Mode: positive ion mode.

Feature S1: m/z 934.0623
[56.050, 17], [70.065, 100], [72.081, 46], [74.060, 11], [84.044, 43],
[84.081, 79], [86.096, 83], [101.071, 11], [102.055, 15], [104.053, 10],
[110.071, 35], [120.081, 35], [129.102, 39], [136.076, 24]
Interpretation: By mass alone: 136.076 C8H10NO+, 129.102 C6H13N2O+, 120.081 C8H10N+, 110.071 C5H8N3+, 102.055 C4H8NO2+, 101.071 C4H9N2O+, 86.096 C5H12N+, 84.081 C5H10N+, 84.044 C4H6NO+, 74.060 C3H8NO+, 72.081 C4H10N+, 70.065 C4H8N+, 56.050 C3H6N+. Possible markers: 136.076 (tyrosine immonium), 120.081 (phenylalanine immonium), 110.071 (histidine immonium). No formula scored well. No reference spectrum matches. Retention 317 s.

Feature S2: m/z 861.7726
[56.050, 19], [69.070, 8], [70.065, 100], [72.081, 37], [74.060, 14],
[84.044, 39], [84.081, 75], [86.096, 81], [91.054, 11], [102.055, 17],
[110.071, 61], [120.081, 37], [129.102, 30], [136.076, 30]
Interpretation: By mass alone: 136.076 C8H10NO+, 120.081 C8H10N+, 110.071 C5H8N3+, 102.055 C4H8NO2+, 91.054 C7H7+, 86.096 C5H12N+, 84.081 C5H10N+, 84.044 C4H6NO+, 74.060 C3H8NO+, 72.081 C4H10N+, 70.065 C4H8N+, 69.070 C5H9+, 56.050 C3H6N+. Possible markers: 136.076 (tyrosine immonium), 120.081 (phenylalanine immonium), 110.071 (histidine immonium). No formula scored well. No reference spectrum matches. Retention 316 s.

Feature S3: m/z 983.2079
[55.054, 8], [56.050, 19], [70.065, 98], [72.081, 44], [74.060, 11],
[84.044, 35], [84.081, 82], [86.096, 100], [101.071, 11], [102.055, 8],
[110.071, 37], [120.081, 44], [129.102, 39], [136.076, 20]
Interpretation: By mass alone: 136.076 C8H10NO+, 129.102 C6H13N2O+, 120.081 C8H10N+, 110.071 C5H8N3+, 102.055 C4H8NO2+, 101.071 C4H9N2O+, 86.096 C5H12N+, 84.081 C5H10N+, 84.044 C4H6NO+, 74.060 C3H8NO+, 72.081 C4H10N+, 70.065 C4H8N+, 56.050 C3H6N+, 55.054 C4H7+. Possible markers: 136.076 (tyrosine immonium), 120.081 (phenylalanine immonium), 110.071 (histidine immonium). No formula scored well. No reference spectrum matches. Retention 323 s.

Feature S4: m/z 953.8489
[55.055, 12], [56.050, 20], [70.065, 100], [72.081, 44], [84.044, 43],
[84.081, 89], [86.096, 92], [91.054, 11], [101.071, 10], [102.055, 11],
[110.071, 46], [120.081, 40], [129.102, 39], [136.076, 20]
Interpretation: By mass alone: 136.076 C8H10NO+, 129.102 C6H13N2O+, 120.081 C8H10N+, 110.071 C5H8N3+, 102.055 C4H8NO2+, 101.071 C4H9N2O+, 91.054 C7H7+, 86.096 C5H12N+, 84.081 C5H10N+, 84.044 C4H6NO+, 72.081 C4H10N+, 70.065 C4H8N+, 56.050 C3H6N+, 55.055 C4H7+. Possible markers: 136.076 (tyrosine immonium), 120.081 (phenylalanine immonium), 110.071 (histidine immonium). No formula scored well. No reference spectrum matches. Retention 320 s.

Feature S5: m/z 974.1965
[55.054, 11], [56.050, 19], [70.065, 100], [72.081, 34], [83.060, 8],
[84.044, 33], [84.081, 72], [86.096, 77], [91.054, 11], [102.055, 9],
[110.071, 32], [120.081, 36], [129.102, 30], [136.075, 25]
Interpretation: By mass alone: 136.075 C8H10NO+, 129.102 C6H13N2O+, 120.081 C8H10N+, 110.071 C5H8N3+, 102.055 C4H8NO2+, 91.054 C7H7+, 86.096 C5H12N+, 84.081 C5H10N+, 84.044 C4H6NO+, 83.060 C4H7N2+, 72.081 C4H10N+, 70.065 C4H8N+, 56.050 C3H6N+, 55.054 C4H7+. Possible markers: 136.075 (tyrosine immonium), 120.081 (phenylalanine immonium), 110.071 (histidine immonium). No formula scored well. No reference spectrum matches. Retention 322 s.

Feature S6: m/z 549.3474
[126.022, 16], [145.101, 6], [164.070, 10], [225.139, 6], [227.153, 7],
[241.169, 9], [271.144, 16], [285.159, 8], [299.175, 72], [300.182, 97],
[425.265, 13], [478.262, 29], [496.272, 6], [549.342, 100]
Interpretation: By mass alone: 145.101 C11H13+. No formula scored well. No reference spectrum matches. Retention 319 s.

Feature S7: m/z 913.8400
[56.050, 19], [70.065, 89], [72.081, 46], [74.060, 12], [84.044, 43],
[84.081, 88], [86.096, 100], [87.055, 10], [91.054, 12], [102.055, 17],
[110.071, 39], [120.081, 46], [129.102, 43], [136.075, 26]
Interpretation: By mass alone: 136.075 C8H10NO+, 129.102 C6H13N2O+, 120.081 C8H10N+, 110.071 C5H8N3+, 102.055 C4H8NO2+, 91.054 C7H7+, 87.055 C3H7N2O+, 86.096 C5H12N+, 84.081 C5H10N+, 84.044 C4H6NO+, 74.060 C3H8NO+, 72.081 C4H10N+, 70.065 C4H8N+, 56.050 C3H6N+. Possible markers: 136.075 (tyrosine immonium), 120.081 (phenylalanine immonium), 110.071 (histidine immonium). No formula scored well. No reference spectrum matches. Retention 320 s.

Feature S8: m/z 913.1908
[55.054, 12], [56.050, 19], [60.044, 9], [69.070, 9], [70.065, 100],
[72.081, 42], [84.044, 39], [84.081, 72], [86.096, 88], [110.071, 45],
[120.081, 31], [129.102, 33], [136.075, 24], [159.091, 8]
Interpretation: By mass alone: 136.075 C8H10NO+, 129.102 C6H13N2O+, 120.081 C8H10N+, 110.071 C5H8N3+, 86.096 C5H12N+, 84.081 C5H10N+, 84.044 C4H6NO+, 72.081 C4H10N+, 70.065 C4H8N+, 69.070 C5H9+, 60.044 C2H6NO+, 56.050 C3H6N+, 55.054 C4H7+. Possible markers: 136.075 (tyrosine immonium), 120.081 (phenylalanine immonium), 110.071 (histidine immonium). No formula scored well. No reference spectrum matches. Retention 316 s.

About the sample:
Source: Mus musculus
Acquired on: Q Exactive
Study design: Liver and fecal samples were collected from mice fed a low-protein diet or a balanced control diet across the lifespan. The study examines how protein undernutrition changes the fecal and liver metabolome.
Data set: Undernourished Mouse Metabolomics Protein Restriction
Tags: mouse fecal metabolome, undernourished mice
